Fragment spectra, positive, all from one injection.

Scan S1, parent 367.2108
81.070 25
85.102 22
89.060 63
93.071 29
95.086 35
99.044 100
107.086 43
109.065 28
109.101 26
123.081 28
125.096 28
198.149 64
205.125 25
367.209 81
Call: Fragments with one fitting formula: 125.096 C8H13O+, 123.081 C8H11O+, 109.101 C8H13+, 109.065 C7H9O+, 107.086 C8H11+, 99.044 C5H7O2+, 95.086 C7H11+, 89.060 C4H9O2+, 85.102 C6H13+, 81.070 C6H9+. Often a marker: 89.060 (polyethylene glycol unit); isomers are possible. Retention 241 s.

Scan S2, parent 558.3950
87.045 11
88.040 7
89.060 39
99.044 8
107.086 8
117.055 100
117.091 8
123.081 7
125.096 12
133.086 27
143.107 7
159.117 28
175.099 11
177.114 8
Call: Fragments with one fitting formula: 159.117 C12H15+, 143.107 C8H15O2+, 125.096 C8H13O+, 123.081 C8H11O+, 117.091 C6H13O2+, 117.055 C5H9O3+, 107.086 C8H11+, 99.044 C5H7O2+, 89.060 C4H9O2+, 88.040 C3H6NO2+, 87.045 C4H7O2+. Often a marker: 89.060 (polyethylene glycol unit); isomers are possible. Retention 241 s.

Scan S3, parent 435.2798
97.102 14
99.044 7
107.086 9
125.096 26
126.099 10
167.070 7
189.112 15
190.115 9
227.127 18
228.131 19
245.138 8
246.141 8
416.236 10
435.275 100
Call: Fragments with one fitting formula: 125.096 C8H13O+, 107.086 C8H11+, 99.044 C5H7O2+, 97.102 C7H13+. Retention 242 s.

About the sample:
Listed for the study as a whole: Homo sapiens, environmental samples
Mass spectrometer: Orbitrap (Q-Exactive)
Preparation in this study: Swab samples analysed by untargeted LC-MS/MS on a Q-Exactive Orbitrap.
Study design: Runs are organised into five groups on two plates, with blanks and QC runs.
Material: swab
